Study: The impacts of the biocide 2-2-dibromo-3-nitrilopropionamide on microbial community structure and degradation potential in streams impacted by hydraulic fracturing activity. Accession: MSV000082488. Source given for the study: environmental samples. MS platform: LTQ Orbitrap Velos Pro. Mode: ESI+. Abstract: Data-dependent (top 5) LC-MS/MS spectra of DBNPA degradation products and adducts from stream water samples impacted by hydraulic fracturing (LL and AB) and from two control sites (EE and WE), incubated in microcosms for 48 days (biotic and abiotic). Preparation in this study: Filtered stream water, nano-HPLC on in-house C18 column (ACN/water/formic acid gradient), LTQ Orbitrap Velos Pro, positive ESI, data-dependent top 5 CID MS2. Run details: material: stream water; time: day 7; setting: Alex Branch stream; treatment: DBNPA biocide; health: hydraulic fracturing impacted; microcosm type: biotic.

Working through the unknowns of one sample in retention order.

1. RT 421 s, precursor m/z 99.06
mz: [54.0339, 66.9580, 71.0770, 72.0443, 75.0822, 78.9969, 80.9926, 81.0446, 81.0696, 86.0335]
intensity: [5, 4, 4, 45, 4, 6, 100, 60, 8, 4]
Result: Formula: undetermined. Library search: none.

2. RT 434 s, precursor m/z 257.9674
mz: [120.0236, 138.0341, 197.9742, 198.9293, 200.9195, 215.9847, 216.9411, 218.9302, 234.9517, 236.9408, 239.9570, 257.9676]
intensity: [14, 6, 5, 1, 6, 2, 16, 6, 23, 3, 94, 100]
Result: Likely inorganic or metal-containing ion.

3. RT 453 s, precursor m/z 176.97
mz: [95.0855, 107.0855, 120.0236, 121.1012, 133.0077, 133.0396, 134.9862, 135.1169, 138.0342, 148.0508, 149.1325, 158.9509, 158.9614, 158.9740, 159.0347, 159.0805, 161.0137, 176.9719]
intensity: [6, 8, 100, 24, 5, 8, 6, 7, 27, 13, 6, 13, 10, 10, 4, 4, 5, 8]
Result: Formula: undetermined. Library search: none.

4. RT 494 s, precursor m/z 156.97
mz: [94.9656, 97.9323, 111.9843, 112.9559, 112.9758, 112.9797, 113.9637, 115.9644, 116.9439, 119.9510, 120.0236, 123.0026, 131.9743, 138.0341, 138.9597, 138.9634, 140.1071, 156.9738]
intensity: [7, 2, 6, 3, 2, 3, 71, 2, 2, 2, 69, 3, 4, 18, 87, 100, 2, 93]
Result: Likely inorganic or metal-containing ion.

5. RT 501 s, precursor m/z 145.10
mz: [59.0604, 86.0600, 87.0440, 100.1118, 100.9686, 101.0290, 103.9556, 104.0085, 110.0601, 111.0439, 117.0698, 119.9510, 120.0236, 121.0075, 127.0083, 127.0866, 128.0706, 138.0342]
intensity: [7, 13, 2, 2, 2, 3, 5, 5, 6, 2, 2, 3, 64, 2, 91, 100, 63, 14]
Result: Formula: undetermined. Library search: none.

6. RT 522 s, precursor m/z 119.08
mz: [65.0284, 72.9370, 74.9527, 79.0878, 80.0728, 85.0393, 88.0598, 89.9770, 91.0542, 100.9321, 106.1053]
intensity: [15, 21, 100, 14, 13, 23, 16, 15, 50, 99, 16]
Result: Formula: undetermined. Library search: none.

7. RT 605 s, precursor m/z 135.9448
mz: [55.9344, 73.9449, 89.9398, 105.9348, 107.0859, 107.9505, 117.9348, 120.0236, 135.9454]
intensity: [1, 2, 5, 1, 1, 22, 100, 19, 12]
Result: Likely inorganic or metal-containing ion.

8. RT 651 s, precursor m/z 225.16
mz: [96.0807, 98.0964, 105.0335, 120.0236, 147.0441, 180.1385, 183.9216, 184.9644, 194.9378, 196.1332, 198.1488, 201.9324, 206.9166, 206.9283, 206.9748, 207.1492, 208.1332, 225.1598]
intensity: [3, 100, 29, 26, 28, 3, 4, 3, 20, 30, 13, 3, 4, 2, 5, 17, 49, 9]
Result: Formula: undetermined. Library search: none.

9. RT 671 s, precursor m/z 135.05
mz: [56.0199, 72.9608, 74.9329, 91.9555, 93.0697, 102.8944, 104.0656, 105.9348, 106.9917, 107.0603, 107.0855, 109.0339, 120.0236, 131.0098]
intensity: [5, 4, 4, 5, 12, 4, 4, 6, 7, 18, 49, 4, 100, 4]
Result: Formula: undetermined. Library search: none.

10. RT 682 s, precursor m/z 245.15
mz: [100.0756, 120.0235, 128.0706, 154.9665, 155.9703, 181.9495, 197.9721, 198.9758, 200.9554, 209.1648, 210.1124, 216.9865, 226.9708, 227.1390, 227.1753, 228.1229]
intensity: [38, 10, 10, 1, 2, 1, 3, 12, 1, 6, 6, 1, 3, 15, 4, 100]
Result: Formula: undetermined. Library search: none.

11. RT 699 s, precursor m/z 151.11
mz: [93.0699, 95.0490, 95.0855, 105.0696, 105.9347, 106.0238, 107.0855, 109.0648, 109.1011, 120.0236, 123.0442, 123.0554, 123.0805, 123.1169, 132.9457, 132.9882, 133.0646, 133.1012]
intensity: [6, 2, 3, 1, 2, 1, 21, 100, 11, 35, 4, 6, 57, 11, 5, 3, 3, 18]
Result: Formula: undetermined. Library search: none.

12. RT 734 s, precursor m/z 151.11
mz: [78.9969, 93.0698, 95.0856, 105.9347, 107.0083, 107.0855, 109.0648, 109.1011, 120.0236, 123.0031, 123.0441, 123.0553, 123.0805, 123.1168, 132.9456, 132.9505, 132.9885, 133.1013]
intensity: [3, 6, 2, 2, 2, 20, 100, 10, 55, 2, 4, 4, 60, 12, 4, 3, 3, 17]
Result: Formula: undetermined. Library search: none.

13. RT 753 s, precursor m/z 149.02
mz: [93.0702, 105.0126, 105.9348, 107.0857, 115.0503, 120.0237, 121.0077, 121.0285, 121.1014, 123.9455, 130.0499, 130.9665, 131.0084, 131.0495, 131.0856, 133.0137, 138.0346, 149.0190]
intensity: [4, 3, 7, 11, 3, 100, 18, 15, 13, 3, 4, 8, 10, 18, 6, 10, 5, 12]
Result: Formula: undetermined. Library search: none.

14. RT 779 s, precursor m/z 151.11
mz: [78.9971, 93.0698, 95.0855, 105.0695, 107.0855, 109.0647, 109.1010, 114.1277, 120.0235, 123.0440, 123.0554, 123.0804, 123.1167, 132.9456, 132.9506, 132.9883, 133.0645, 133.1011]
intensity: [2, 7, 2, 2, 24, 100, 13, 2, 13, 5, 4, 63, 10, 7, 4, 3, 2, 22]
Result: Formula: undetermined. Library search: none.

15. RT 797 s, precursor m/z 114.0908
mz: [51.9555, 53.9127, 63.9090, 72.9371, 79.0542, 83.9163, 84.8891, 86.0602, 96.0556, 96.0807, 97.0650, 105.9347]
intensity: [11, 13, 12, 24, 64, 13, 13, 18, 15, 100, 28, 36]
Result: Formula: undetermined. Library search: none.
